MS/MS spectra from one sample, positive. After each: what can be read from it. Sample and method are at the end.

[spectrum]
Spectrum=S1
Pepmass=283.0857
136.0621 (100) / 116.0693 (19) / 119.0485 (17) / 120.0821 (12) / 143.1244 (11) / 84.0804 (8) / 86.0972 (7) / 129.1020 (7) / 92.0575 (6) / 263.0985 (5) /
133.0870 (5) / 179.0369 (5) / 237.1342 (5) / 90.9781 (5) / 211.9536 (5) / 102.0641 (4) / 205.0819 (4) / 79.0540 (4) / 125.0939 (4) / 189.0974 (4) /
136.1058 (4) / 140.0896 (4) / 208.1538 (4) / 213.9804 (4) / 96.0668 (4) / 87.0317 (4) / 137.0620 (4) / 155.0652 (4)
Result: Low-mass fragments fit 133.0870 C6H13O3+, 120.0821 C8H10N+, 86.0972 C5H12N+, 84.0804 C5H10N+. Retention time: 93 s.

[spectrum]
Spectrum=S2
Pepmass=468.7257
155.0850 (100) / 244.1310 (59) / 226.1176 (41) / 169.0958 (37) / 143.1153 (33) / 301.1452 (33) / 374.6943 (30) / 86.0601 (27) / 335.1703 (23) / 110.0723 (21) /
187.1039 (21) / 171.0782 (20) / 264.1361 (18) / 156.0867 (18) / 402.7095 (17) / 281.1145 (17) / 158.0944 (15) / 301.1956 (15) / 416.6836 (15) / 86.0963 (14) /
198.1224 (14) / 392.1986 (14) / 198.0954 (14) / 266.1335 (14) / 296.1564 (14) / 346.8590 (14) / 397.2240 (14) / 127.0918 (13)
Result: Low-mass fragments fit 86.0963 C5H12N+, 86.0601 C4H8NO+. Retention time: 106 s.

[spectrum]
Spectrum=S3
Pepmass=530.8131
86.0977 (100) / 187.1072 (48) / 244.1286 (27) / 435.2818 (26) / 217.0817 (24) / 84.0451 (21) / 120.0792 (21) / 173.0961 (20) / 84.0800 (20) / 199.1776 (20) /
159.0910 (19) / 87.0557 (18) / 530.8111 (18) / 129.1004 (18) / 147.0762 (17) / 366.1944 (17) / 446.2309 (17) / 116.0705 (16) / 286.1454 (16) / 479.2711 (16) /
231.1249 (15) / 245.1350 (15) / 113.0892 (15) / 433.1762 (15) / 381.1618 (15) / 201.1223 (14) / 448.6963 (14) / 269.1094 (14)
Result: Low-mass fragments fit 147.0762 C5H11N2O3+, 116.0705 C5H10NO2+, 87.0557 C3H7N2O+, 86.0977 C5H12N+, 84.0451 C4H6NO+. Commonly read as 86.0977 (leucine or isoleucine immonium), 84.0451 (glutamate or glutamine fragment), though other structures fit. Retention time: 160 s.

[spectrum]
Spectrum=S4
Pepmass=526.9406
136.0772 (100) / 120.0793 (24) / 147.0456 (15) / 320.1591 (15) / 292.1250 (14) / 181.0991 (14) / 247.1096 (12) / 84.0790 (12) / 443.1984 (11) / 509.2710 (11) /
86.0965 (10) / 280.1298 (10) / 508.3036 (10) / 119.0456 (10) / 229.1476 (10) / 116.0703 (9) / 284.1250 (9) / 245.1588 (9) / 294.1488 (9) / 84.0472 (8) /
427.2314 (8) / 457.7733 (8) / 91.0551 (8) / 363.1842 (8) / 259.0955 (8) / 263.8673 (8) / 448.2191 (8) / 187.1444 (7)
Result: Low-mass fragments fit 136.0772 C8H10NO+, 116.0703 C5H10NO2+, 91.0551 C7H7+, 86.0965 C5H12N+. Commonly read as 136.0772 (tyrosine immonium), though other structures fit. Retention time: 168 s.

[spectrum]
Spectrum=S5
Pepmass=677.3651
245.1279 (100) / 120.0812 (71) [C8H10N+] / 86.0961 (53) [C5H12N+] / 197.1290 (46) [C10H17N2O2+] / 116.0709 (25) [C5H10NO2+] / 213.1224 (24) [C8H15N5O2+•] / 243.1313 (23) [C6H19N4O6+] / 316.1708 (21) [C22H22NO+] / 217.1334 (19) / 296.1589 (19) [C9H22N5O6+] /
169.0956 (19) [C6H11N5O+•] / 247.1474 (18) / 269.1971 (15) [C13H25N4O2+] / 512.0551 (15) / 193.0977 (15) [C10H13N2O2+] / 302.1396 (15) / 383.1982 (15) / 181.0988 (14) [C9H13N2O2+] / 630.7924 (14) / 355.1596 (14) [C24H21NO2+•] /
337.1765 (13) [C17H25N2O5+] / 588.7026 (13) / 84.0847 (13) / 219.1476 (13) / 352.1702 (13) [C25H22NO+] / 168.1294 (12) / 271.1408 (12) [C11H19N4O4+] / 640.3417 (12) [C36H44N6O5+•]
Result: Tentatively CC(NC(=O)C(NC(=O)C(N)Cc1ccccc1)C(C)C)C(=O)N1CCCC1C(=O)NC(Cc1ccccc1)C(=O)N1CCCC1C(=O)O or a related isomer (C36H48N6O7, [M+H]+). Retention time: 178 s.
Chance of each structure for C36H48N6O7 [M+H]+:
  CC(NC(=O)C(NC(=O)C(N)Cc1ccccc1)C(C)C)C(=O)N1CCCC1C(=O)NC(Cc1ccccc1)C(=O)N1CCCC1C(=O)O, p=59%
  something else, p=41%

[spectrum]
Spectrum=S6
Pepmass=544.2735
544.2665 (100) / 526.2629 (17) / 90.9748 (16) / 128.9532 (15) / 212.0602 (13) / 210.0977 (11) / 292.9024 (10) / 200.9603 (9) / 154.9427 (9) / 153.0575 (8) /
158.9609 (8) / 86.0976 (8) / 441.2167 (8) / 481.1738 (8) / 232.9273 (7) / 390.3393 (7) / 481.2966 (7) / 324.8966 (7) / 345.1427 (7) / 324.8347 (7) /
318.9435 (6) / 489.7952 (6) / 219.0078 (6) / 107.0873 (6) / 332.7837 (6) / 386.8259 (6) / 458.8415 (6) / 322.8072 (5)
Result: Losses from the precursor: H2O to 526.2629. Low-mass fragments fit 86.0976 C5H12N+. Commonly read as 86.0976 (leucine or isoleucine immonium), though other structures fit. Retention time: 285 s.

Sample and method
Sample origin: Prevotella melaninogenica
Acquired on: maXis
Preparation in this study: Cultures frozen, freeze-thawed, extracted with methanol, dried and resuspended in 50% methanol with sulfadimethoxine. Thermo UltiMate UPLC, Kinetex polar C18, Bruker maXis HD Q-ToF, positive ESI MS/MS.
Extract: methanol
Strain: Prevotella melaninogenica D18
Method: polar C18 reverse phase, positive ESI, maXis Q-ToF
Time: 72 h anaerobic incubation
Material: bacterial culture
Medium: fecal culture medium with bile salts
Dataset: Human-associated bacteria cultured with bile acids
